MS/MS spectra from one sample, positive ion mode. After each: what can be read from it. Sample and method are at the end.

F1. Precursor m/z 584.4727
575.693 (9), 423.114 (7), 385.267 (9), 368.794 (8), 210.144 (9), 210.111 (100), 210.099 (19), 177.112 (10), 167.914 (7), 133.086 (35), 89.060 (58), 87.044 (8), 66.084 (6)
Tentative composition C30H66NO9+. This scan alone may not settle the call. RT = 19.5 min Collision energy 30.

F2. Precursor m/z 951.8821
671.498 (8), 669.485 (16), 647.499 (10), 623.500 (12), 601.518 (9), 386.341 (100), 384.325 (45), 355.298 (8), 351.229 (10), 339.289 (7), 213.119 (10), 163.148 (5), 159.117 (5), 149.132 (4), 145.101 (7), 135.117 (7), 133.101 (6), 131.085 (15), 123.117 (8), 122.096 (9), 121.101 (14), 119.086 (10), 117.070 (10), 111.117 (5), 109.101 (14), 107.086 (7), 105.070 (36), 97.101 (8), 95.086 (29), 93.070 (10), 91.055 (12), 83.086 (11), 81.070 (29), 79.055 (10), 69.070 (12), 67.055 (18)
Low-mass fragments fit 135.117 C10H15+, 133.101 C10H13+, 131.085 C10H11+, 123.117 C9H15+, 122.096 C8H12N+, 121.101 C9H13+, 119.086 C9H11+, 117.070 C9H9+, 111.117 C8H15+, 109.101 C8H13+, 107.086 C8H11+, 105.070 C8H9+, 97.101 C7H13+, 95.086 C7H11+, 93.070 C7H9+, 91.055 C7H7+, 83.086 C6H11+, 81.070 C6H9+, 79.055 C6H7+, 69.070 C5H9+, 67.055 C5H7+. The spectrum may be mixed. RT = 19.6 min Collision energy 30.

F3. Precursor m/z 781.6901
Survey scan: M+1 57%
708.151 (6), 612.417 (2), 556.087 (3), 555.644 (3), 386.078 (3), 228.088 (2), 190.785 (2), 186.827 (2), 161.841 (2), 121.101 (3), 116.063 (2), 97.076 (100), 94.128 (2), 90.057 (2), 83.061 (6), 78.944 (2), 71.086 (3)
Low-mass fragments fit 97.076 C5H9N2+, 83.061 C4H7N2+. RT = 19.6 min Collision energy 30.

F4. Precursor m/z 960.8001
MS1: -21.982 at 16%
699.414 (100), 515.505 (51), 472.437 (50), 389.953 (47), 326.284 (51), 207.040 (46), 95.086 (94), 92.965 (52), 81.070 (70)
Tentative composition C62H106NO6+. RT = 19.6 min Collision energy 30.
Fragment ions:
  81.070 = C6H9+
  95.086 = C7H11+
  326.284 = C23H36N+
  472.437 = C28H58NO4+
  515.505 = C32H67O4+

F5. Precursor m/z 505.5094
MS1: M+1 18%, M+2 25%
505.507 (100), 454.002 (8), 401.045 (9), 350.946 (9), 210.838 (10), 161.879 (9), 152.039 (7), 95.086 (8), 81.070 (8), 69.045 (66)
Ranked ion formulas (unconfirmed): C33H65N2O+, score 0.15. Low-mass fragments fit 81.070 C6H9+, 69.045 C3H5N2+. RT = 19.6 min Collision energy 30.

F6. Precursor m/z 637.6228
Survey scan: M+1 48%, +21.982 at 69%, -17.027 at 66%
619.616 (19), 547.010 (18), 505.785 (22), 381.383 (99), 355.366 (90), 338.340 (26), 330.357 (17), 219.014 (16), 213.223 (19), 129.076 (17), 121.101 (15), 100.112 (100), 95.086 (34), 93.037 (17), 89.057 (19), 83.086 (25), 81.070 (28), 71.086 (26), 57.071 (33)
Ion C40H81N2O3+, likely [M+H]+ of C40H80N2O3; structure open. RT = 19.6 min Collision energy 30.

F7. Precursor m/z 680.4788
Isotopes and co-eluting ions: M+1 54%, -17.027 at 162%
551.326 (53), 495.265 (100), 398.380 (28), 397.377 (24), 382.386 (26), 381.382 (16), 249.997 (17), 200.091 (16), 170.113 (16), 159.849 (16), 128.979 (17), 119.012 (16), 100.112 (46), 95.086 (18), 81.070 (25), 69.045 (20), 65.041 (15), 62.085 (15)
Tentative composition C42H67NO4P+. Another ion of the same compound would help confirm this. RT = 19.6 min Collision energy 30.

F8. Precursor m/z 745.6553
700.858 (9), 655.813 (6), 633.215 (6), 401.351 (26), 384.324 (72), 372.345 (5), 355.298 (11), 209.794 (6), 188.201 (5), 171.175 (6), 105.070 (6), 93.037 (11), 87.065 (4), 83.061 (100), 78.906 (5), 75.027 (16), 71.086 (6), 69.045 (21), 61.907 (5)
Low-mass fragments fit 171.175 C11H23O+, 105.070 C8H9+, 83.061 C4H7N2+, 71.086 C5H11+, 69.045 C3H5N2+. The spectrum may be mixed. RT = 19.6 min Collision energy 30.

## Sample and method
Mass spectrometer: Thermo Q Exactive HF-X Orbitrap
Run details: run type: pooled QC; method: reversed phase C30, polarity switching; material: Blood (plasma); sec fraction: QC Pool; chromatography: Reversed phase; Thermo Accucore C30 (150 x 2.1 mm, 2.6 µm); sample source: Plasma VLDL Fraction
Project: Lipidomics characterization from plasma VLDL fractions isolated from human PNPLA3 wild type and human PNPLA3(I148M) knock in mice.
